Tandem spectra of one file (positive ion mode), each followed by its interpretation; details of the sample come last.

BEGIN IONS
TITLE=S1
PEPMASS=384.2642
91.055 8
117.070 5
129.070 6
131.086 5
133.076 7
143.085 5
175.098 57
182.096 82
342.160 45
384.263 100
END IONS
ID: By mass alone: 143.085 C11H11+, 133.076 C8H9N2+, 131.086 C10H11+, 129.070 C10H9+, 117.070 C9H9+, 91.055 C7H7+. Eluted at 467 s.

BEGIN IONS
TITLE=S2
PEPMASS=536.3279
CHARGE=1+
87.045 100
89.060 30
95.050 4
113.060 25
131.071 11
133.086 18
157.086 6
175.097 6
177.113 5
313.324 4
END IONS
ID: Assigned ions: 89.060 C4H9O2+, 87.045 C4H7O2+. C22H50NO13+; most likely C22H46O13 as [M+NH4]+. No structure assigned. Eluted at 261 s.

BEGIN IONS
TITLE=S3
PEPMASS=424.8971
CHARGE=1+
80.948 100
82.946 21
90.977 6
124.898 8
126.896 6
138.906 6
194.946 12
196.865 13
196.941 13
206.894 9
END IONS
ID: Reads as inorganic or metal-containing ion. Eluted at 46 s.

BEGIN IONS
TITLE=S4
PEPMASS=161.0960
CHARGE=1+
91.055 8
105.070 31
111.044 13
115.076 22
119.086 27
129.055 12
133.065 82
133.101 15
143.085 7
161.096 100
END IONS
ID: Ion formula C11H13O+; adduct and structure open. This scan alone may not settle the call. Eluted at 360 s.

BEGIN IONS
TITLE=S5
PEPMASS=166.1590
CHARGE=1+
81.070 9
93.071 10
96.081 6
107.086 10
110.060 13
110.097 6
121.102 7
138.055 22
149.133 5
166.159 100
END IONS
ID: Ion formula C11H20N+; adduct and structure open. May be an in-source fragment. Eluted at 405 s.

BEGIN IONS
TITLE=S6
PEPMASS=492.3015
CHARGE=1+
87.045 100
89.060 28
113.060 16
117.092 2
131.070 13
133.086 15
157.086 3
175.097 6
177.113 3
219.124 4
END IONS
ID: Peaks explained: 133.086 C6H13O3+, 113.060 C6H9O2+, 89.060 C4H9O2+, 87.045 C4H7O2+. Tentatively OCCOCCOCCOCCOCCOOCCOCCOCCOCCOCCO or a related isomer (C20H42O12, [M+NH4]+). Likely class: Organooxygen compounds. Eluted at 249 s.
Structure candidates for C20H42O12 [M+NH4]+, most likely first: OCCOCCOCCOCCOCCOOCCOCCOCCOCCOCCO (20%); not listed (80%)

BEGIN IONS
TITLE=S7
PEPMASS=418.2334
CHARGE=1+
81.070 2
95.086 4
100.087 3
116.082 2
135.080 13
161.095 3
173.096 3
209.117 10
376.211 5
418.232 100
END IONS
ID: By mass alone: 135.080 C9H11O+, 116.082 C4H10N3O+, 100.087 C4H10N3+, 95.086 C7H11+, 81.070 C6H9+. Eluted at 367 s.

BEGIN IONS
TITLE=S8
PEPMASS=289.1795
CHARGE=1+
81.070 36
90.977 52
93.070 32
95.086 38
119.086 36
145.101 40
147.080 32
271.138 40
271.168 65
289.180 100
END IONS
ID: Main product ions: 147.080 C10H11O+, 145.101 C11H13+, 119.086 C9H11+, 95.086 C7H11+, 93.070 C7H9+, 81.070 C6H9+. Ion formula C18H25O3+; adduct and structure open. Eluted at 421 s.

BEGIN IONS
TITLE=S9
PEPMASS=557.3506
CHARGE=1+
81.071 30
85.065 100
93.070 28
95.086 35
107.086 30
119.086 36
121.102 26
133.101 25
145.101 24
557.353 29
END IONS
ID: Ranked ion formulas (unconfirmed): C30H53O7S+ 0.20. By mass alone: 133.101 C10H13+, 121.102 C9H13+, 119.086 C9H11+, 107.086 C8H11+, 95.086 C7H11+, 93.070 C7H9+, 85.065 C5H9O+, 81.071 C6H9+. Eluted at 397 s.

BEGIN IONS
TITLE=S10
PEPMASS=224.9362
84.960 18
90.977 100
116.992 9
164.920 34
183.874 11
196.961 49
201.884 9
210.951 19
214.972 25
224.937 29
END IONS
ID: Unknown. Eluted at 59 s.

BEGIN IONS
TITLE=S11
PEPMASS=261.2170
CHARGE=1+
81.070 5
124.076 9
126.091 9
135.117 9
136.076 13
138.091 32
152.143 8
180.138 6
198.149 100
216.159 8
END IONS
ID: Ranked ion formulas (unconfirmed): C13H29N2O3+ 0.51. If C13H29N2O3+: assigned ions: 198.149 C11H20NO2+, 138.091 C8H12NO+, 136.076 C8H10NO+, 124.076 C7H10NO+. Eluted at 362 s.

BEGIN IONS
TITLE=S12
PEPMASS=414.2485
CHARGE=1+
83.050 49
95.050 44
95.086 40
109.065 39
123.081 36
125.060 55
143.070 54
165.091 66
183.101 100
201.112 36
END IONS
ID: Peaks explained: 183.101 C10H15O3+, 165.091 C10H13O2+, 125.060 C7H9O2+. C21H36NO7+; most likely C21H35NO7 as [M+H]+. No structure assigned. Eluted at 425 s.

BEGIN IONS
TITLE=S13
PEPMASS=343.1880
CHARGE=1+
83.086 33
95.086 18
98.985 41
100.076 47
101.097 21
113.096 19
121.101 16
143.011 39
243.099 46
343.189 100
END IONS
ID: C14H32O7P+; most likely C14H31O7P as [M+H]+. No structure assigned. This scan alone may not settle the call. Eluted at 500 s.
Structure candidates for C14H31O7P [M+H]+, most likely first: bis(2-butoxyethyl) 2-hydroxyethyl phosphate, CCCCOCCOP(=O)(OCCO)OCCOCCCC (16%); not listed (84%)

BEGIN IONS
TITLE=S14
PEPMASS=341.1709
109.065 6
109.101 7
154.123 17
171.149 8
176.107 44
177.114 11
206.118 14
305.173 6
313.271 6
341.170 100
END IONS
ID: Ranked ion formulas (unconfirmed): C16H25N2O6+ 0.26. By mass alone: 109.101 C8H13+, 109.065 C7H9O+. Eluted at 375 s.

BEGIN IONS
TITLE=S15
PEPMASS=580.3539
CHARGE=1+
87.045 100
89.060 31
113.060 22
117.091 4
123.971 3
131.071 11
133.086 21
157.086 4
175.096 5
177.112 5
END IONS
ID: Fragment formulas: 133.086 C6H13O3+, 113.060 C6H9O2+, 89.060 C4H9O2+, 87.045 C4H7O2+. Ion formula probably C24H54NO14+. Likely class: Organooxygen compounds. Eluted at 271 s.
Structure candidates for C24H50O14 [M+NH4]+, most likely first: OCCOCCOCCOCCOCCOCCOCCOCCOCCOCCOCCOCCOO (20%); OCCOCCOCCOCCOCCOCCOOCCOCCOCCOCCOCCOCCO (4%); not listed (76%)

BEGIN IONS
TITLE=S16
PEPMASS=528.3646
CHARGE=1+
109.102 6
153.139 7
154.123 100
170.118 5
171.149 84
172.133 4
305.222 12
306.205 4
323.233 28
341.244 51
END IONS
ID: By mass alone: 154.123 C9H16NO+, 153.139 C9H17N2+, 109.102 C8H13+. Eluted at 405 s.

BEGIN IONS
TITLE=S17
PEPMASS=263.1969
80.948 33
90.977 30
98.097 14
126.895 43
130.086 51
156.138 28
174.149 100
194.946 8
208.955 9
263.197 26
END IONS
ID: Fragments: 174.149 C9H20NO2+, 156.138 C9H18NO+, 130.086 C6H12NO2+. C12H27N2O4+; most likely C12H26N2O4 as [M+H]+. No structure assigned. Eluted at 52 s.

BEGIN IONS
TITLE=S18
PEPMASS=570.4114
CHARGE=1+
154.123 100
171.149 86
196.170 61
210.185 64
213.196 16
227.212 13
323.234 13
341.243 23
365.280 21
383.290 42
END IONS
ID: Peaks explained: 210.185 C13H24NO+, 196.170 C12H22NO+, 171.149 C9H19N2O+, 154.123 C9H16NO+. Ion formula probably C30H56N3O7+. Eluted at 478 s.

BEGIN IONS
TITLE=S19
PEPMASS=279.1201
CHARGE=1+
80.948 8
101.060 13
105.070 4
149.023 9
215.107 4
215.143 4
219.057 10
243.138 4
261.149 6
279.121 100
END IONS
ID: By mass alone: 105.070 C8H9+, 101.060 C5H9O2+. Eluted at 352 s.

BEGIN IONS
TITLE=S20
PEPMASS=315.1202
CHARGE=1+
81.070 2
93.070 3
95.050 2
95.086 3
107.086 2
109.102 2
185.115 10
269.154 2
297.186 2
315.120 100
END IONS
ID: Assigned ions: 95.086 C7H11+, 93.070 C7H9+, 81.070 C6H9+. Ion formula probably C16H20NaO5+. Eluted at 366 s.

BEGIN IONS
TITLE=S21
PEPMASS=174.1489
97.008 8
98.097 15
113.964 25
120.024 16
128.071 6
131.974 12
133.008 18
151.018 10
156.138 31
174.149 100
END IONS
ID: Main product ions: 156.138 C9H18NO+, 98.097 C6H12N+. C9H20NO2+; most likely C9H19NO2 as [M+H]+. No structure assigned. Eluted at 63 s.

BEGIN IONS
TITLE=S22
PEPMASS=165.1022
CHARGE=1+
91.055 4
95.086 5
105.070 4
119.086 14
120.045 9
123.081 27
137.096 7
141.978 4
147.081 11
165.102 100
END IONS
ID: Peaks explained: 123.081 C8H11O+, 120.045 C7H6NO+. C9H13N2O+; most likely C9H12N2O as [M+H]+. No structure assigned. Eluted at 303 s.

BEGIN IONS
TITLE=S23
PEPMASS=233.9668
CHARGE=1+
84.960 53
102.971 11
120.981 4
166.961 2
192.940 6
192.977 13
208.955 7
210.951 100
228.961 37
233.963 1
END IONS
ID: Reads as inorganic or metal-containing ion. Eluted at 54 s.

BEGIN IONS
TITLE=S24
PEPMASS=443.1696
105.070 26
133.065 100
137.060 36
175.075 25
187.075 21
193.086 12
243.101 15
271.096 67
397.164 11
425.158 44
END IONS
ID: Assigned ions: 271.096 C16H15O4+, 137.060 C8H9O2+, 133.065 C9H9O+, 105.070 C8H9+. C24H27O8+; most likely C24H26O8 as [M+H]+. No structure assigned. Eluted at 450 s.

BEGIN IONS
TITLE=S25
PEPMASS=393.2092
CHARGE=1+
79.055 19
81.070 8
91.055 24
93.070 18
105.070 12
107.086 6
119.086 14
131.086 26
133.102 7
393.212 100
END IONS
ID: By mass alone: 133.102 C10H13+, 131.086 C10H11+, 119.086 C9H11+, 105.070 C8H9+, 93.070 C7H9+, 91.055 C7H7+, 81.070 C6H9+, 79.055 C6H7+. Possible markers: 91.055 (benzyl or tropylium). Eluted at 425 s.

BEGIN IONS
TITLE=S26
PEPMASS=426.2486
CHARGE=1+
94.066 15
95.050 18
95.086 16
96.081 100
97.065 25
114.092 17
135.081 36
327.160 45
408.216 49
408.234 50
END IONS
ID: Assigned ions: 327.160 C20H23O4+, 135.081 C9H11O+, 97.065 C6H9O+, 95.050 C6H7O+. Ion formula probably C22H36NO7+. Eluted at 380 s.

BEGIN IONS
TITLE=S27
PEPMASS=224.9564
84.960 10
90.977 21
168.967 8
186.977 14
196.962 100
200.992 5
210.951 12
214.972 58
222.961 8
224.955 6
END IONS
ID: Reads as inorganic or metal-containing ion. Eluted at 64 s.

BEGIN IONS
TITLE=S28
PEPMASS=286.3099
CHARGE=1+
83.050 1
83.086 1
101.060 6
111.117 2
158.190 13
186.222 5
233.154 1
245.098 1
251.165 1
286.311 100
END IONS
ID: Assigned ions: 186.222 C12H28N+, 158.190 C10H24N+, 111.117 C8H15+, 83.086 C6H11+. C18H40NO+; most likely C18H40NO as [M]+. No structure assigned. Eluted at 491 s.
Structure candidates for C18H40NO [M]+, most likely first: CCCCCCCC[N+](C)(C)CCCCCCCCO (in silico) (16%); not listed (84%)

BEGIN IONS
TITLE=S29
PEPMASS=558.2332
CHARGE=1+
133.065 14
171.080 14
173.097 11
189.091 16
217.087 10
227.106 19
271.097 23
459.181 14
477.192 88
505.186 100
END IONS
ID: Ion formula probably C29H36NO10+. Eluted at 474 s.

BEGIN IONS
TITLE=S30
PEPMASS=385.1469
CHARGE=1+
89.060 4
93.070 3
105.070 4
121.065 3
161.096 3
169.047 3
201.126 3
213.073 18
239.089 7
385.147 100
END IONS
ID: C16H26NaO9+; most likely C16H26O9 as [M+Na]+. No structure assigned. This scan alone may not settle the call. Eluted at 359 s.
Structure candidates for C16H26O9 [M+Na]+, most likely first: CC(O)CC(=O)OC(C)CC(=O)OC(C)CC(=O)OC(C)CC(=O)O (36%); not listed (64%)

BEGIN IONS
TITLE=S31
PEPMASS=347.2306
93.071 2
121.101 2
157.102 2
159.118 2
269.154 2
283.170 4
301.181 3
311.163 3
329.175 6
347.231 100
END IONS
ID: By mass alone: 121.101 C9H13+, 93.071 C7H9+. Eluted at 423 s.

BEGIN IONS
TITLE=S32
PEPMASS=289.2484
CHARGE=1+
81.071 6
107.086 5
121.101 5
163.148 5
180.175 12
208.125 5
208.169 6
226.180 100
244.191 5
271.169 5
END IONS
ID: Peaks explained: 226.180 C13H24NO2+, 208.169 C13H22NO+, 180.175 C12H22N+, 81.071 C6H9+. Ion formula probably C15H33N2O3+. Eluted at 456 s.

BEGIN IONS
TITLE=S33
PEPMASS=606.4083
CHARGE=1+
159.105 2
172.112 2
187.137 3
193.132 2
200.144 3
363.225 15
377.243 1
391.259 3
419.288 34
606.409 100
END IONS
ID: Main product ions: 419.288 C22H40N2NaO4+, 391.259 C20H36N2NaO4+, 363.225 C18H32N2NaO4+. Ion formula probably C31H57N3NaO7+. Eluted at 500 s.

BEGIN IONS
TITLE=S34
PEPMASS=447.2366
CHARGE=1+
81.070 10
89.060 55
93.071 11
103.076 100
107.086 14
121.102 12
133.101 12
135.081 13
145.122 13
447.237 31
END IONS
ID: Ranked ion formulas (unconfirmed): C25H35O7+ 0.86. If right, neutral C25H34O7, [M+H]+. If C25H35O7+: peaks explained: 145.122 C8H17O2+, 135.081 C9H11O+, 133.101 C10H13+, 121.102 C9H13+, 107.086 C8H11+, 103.076 C5H11O2+. Eluted at 455 s.

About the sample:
Source given for the study: environmental samples
Instrument: Q Exactive
Preparation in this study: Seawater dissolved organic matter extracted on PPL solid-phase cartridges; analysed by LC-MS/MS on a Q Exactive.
Extract: PPL solid phase extraction
Material: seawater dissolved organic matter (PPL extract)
Setting: coastal survey (MBHUI)
Data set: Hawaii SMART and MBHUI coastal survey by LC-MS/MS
